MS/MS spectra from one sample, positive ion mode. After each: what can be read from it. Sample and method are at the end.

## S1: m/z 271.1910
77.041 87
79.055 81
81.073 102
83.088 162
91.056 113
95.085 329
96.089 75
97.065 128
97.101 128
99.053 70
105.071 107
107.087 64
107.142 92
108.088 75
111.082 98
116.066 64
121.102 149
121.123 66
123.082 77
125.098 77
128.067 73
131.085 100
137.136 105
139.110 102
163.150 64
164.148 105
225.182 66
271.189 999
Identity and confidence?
Composition C15H27O4+; not identified further. Observed at 365 s.

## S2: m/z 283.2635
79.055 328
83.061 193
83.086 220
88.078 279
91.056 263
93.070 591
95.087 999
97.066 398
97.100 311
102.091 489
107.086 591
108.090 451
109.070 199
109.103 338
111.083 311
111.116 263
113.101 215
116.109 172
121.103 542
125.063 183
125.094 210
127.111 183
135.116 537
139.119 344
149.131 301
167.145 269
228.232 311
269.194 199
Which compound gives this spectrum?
Composition C18H35O2+; not identified further. Some main peaks are unassigned, so the spectrum may be mixed. Observed at 461 s.

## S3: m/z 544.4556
81.074 46
82.114 52
85.067 42
95.087 132
109.103 55
119.052 41
127.112 135 C8H15O+
133.105 53
137.056 41
137.135 66
155.144 313 C10H19O+
159.116 47 C12H15+
177.088 42
195.109 45
195.137 42 C12H19O2+
202.162 41
235.127 47
261.140 46
263.163 999 C16H23O3+
264.163 145
327.260 71
353.157 42
355.283 432 C21H39O4+
356.291 109
357.286 46
377.131 42
383.315 457 C23H43O4+
384.320 78
Which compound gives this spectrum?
Likely formula C31H58O6 ([M+NH4]+, ion C31H62NO6+). Class: Glycerolipids. Confidence 0.91. Observed at 570 s.

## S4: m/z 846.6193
89.059 59 C4H9O2+
115.111 59 C7H15O+
117.091 40 C6H13O2+
133.087 80 C6H13O3+
173.154 101 C10H21O2+
174.161 23
177.112 73 C8H17O4+
188.102 20
219.125 20
231.195 45 C13H27O3+
283.263 999 C18H35O2+
284.267 141
285.269 48
327.289 39
416.345 31
830.598 25
846.631 63
What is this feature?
Likely CCCCCCCCCCCCCCCC(=O)OCCOCCOCCOCCOCCOCCOCCOCCOCCOCCOCCOCCOCCO or a close isomer (C42H84O15, [M+NH4]+). Confidence 0.70. Observed at 443 s.
Candidates for C42H84O15 [M+NH4]+, with the chance of each: CCCCCCCCCCCCCCCC(=O)OCCOCCOCCOCCOCCOCCOCCOCCOCCOCCOCCOCCOCCO 0.70; something else 0.30

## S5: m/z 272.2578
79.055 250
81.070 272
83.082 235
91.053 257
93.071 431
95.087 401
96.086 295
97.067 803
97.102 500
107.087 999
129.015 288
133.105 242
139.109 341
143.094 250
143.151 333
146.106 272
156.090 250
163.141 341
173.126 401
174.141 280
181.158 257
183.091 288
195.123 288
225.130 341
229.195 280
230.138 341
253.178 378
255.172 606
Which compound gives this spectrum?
Ion formula probably C16H34NO2+. Observed at 364 s.

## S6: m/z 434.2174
109.063 98
114.091 999 C6H12NO+
115.096 133
131.088 112
132.107 192
145.062 145
167.071 409 C9H11O3+
168.075 106
173.060 225 C11H9O2+
181.053 102 C12H7NO+•
187.074 110
190.064 219 C14H8N+
190.085 98
191.070 108
191.107 114 C12H15O2+
195.066 584 C10H11O4+
196.071 139
202.105 127
205.085 355 C12H13O3+
207.065 662 C11H11O4+
207.127 96
217.087 212 C13H13O3+
232.073 96
285.113 321 C17H17O4+
286.107 106 C16H16NO4+
335.178 116
361.232 137
434.217 384 C23H32NO7+ (precursor)
What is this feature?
[M+H]+ of C23H31NO7; best candidate, uncertain: mycophenolate mofetil, COc1c(C)c2c(c(O)c1CC=C(C)CCC(=O)OCCN1CCOCC1)C(=O)OC2. Class: Isocoumarans. Confidence 0.60. Observed at 225 s.
Candidates for C23H31NO7 [M+H]+, with the chance of each: mycophenolate mofetil, COc1c(C)c2c(c(O)c1CC=C(C)CCC(=O)OCCN1CCOCC1)C(=O)OC2 0.60; COc1c(C)c2c(c3c1CCC(C)(CCC(=O)OCCN1CCOCC1)O3)C(=O)OC2 0.05; CCC(C)C(NC(=O)CCC(C)=CCc1c(O)c2c(c(C)c1OC)COC2=O)C(=O)O 0.04; COc1c(C)c2c(c(O)c1CC=C(C)CCC(=O)OC(C)N1CCOCC1)C(=O)OC2 0.03; something else 0.28

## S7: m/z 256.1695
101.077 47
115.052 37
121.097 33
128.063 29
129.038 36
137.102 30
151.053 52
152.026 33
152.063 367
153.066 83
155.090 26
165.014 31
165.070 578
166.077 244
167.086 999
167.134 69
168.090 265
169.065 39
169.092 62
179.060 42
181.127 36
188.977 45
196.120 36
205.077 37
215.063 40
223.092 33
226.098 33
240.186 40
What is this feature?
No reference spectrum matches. Candidate ion formulas, none certain: C17H22NO+, score 0.42. Observed at 216 s.

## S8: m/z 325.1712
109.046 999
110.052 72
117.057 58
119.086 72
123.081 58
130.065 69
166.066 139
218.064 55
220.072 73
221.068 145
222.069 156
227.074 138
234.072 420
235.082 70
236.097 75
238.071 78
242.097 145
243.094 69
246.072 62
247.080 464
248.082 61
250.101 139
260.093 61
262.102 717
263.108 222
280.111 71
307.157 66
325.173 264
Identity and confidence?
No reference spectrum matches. No confident formula. Small ions: 130.065 C9H8N+, 123.081 C8H11O+, 119.086 C9H11+. Observed at 221 s.

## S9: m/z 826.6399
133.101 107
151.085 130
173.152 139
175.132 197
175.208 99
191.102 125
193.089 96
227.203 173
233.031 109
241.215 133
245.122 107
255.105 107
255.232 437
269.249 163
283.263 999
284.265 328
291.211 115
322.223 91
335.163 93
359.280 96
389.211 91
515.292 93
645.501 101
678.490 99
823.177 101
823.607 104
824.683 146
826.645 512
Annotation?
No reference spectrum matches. No confident formula. Small ions: 133.101 C10H13+. Observed at 587 s.

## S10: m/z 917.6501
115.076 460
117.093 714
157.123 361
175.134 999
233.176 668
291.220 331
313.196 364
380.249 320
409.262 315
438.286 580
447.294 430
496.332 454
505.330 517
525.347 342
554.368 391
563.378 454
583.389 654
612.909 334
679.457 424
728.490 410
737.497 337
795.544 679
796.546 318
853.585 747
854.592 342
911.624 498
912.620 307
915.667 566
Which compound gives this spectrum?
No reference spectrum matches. No confident formula. Small ions: 157.123 C9H17O2+, 115.076 C6H11O2+. Observed at 560 s.

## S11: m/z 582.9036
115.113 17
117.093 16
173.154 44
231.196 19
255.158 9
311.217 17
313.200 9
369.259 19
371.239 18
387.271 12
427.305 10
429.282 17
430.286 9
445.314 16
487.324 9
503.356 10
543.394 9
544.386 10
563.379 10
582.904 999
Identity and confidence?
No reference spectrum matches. No confident formula. Small ions: 173.154 C10H21O2+, 115.113 C7H15O+. Observed at 501 s.

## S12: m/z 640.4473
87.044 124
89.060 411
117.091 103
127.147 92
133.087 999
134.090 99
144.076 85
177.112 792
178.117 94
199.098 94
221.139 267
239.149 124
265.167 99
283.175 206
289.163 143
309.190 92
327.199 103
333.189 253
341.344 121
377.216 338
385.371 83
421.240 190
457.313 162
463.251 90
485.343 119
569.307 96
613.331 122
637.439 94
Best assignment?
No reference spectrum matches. No confident formula. Small ions: 144.076 C5H10N3O2+, 117.091 C6H13O2+, 89.060 C4H9O2+, 87.044 C4H7O2+. Observed at 486 s.

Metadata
Sample origin: Homo sapiens
Instrument: maXis
Sample: method: reverse phase C18, ESI positive, maXis Impact HD; clinical group: transplant recipients, chronic illness; extract: methanol 100%; material: hand skin swab; time: clinic visit; side: Right; treatment: immunosuppressant therapy after organ transplant
Study: ImmunosuppressantStudy Skin mzXML PUBLIC
Accession: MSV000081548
